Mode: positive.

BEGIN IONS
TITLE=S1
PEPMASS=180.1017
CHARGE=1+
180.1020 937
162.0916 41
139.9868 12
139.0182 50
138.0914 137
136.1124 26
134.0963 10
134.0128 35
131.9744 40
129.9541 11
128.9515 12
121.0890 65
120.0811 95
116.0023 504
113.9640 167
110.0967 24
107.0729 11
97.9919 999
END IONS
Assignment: Best ion formula, uncertain: C10H14NO2+. Much of the strong signal is not assigned to this ion. Retention 5.3 min.

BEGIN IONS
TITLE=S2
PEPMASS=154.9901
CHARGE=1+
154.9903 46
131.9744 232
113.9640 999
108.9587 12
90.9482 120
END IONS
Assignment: Likely inorganic or metal-containing ion. Retention 5.4 min.

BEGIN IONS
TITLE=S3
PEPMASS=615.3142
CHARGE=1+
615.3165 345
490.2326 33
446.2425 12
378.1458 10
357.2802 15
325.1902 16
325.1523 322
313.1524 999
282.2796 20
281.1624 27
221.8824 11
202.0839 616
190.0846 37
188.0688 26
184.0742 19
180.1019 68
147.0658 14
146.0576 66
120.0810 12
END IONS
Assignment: Likely Urobilinogen, CCC1=C(C)C(Cc2[nH]c(Cc3[nH]c(CC4NC(=O)C(C)=C4CC)c(C)c3CCC(=O)O)c(CCC(=O)O)c2C)NC1=O (C33H44N4O6, [M+Na]+). Retention 5.3 min.
Candidates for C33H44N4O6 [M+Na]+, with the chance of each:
- Urobilinogen, CCC1=C(C)C(Cc2[nH]c(Cc3[nH]c(CC4NC(=O)C(C)=C4CC)c(C)c3CCC(=O)O)c(CCC(=O)O)c2C)NC1=O, p=74%
- CCC1=C(C)C(Cc2[nH]c(Cc3[nH]c(CC4NC(=O)C(CC)=C4C)c(C)c3CCC(=O)O)c(CCC(=O)O)c2C)NC1=O, p=8%
- none of these, p=18%
Fragment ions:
- 146.0576 C7H9NNaO+
- 180.1019 C10H14NO2+
- 202.0839 C10H13NNaO2+
- 313.1524 C16H22N2NaO3+
- 325.1523 C17H22N2NaO3+
- 615.3165 precursor

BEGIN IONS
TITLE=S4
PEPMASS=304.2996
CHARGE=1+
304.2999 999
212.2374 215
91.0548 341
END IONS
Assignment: Benzododecinium, CCCCCCCCCCCC[N+](C)(C)Cc1ccccc1 or a close isomer (C21H38N, [M]+). Retention 5.4 min.
Candidates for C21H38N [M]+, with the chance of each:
- Benzododecinium, CCCCCCCCCCCC[N+](C)(C)Cc1ccccc1, p=97%
- none of these, p=3%
Fragment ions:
- 91.0548 C7H7+
- 212.2374 C14H30N+ (loss of C7H8)
- 304.2999 precursor

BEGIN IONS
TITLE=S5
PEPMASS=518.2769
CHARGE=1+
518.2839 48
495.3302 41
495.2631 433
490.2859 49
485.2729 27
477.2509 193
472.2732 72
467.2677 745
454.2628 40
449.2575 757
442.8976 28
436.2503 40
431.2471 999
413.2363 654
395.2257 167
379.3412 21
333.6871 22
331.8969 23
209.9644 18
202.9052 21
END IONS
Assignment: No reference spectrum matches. Ranked ion formulas (unconfirmed): C23H47NNaO6P2+ (score 0.34, explains 70%); C25H44NO8S+ (score 0.15, explains 70%). Retention 5.3 min.

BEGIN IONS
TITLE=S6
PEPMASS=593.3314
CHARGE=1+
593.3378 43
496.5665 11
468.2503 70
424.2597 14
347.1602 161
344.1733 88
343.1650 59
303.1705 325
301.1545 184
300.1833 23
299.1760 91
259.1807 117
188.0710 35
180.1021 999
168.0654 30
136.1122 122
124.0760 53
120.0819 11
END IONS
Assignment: [M+H]+ of C33H44N4O6; best candidate, uncertain: Urobilinogen, CCC1=C(C)C(Cc2[nH]c(Cc3[nH]c(CC4NC(=O)C(C)=C4CC)c(C)c3CCC(=O)O)c(CCC(=O)O)c2C)NC1=O. Class: Tetrapyrroles and derivatives. Retention 5.2 min.
Candidates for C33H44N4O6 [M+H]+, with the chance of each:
- Urobilinogen, CCC1=C(C)C(Cc2[nH]c(Cc3[nH]c(CC4NC(=O)C(C)=C4CC)c(C)c3CCC(=O)O)c(CCC(=O)O)c2C)NC1=O, p=59%
- CCC1=C(C)C(Cc2[nH]c(Cc3[nH]c(CC4NC(=O)C(CC)=C4C)c(C)c3CCC(=O)O)c(CCC(=O)O)c2C)NC1=O, p=8%
- none of these, p=33%
Fragment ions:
- 124.0760 C7H10NO+
- 136.1122 C9H14N+
- 180.1021 C10H14NO2+
- 259.1807 C16H23N2O+
- 299.1760 C18H23N2O2+
- 301.1545 C17H21N2O3+
- 303.1705 C17H23N2O3+
- 343.1650 C19H23N2O4+
- 347.1602 C18H23N2O5+
- 468.2503 C26H34N3O5+ (loss of C7H11NO)
- 593.3378 precursor

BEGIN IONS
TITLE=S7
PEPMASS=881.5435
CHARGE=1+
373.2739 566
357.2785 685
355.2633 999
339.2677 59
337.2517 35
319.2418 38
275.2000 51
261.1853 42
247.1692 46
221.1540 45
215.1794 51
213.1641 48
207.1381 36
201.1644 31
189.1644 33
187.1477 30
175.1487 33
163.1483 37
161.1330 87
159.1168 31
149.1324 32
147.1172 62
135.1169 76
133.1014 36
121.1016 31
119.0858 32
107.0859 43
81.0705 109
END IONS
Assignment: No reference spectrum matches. No confident formula. By mass alone: 161.1330 C12H17+, 147.1172 C11H15+, 135.1169 C10H15+, 81.0705 C6H9+. Retention 5.3 min.

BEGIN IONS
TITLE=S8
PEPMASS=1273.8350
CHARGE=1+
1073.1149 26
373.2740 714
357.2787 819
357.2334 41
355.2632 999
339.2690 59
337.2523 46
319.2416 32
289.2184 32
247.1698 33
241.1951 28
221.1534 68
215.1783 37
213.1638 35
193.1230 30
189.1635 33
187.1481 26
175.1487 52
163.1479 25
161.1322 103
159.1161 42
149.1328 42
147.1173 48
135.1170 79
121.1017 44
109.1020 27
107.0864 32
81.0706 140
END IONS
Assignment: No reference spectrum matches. No confident formula. By mass alone: 161.1322 C12H17+, 135.1170 C10H15+. Retention 5.3 min.

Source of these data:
Species: Mus musculus
Acquired on: Q Exactive
Preparation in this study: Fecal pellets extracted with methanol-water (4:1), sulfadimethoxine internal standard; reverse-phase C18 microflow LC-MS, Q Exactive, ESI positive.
Extract: methanol-water (4:1)
Time: day 82
Material: feces
Diet phase: returned to normal diet
Health: healthy
Treatment: iron-deficient diet
Method: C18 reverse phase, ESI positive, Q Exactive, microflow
Data set: 09182020 Mouse diet study microflow
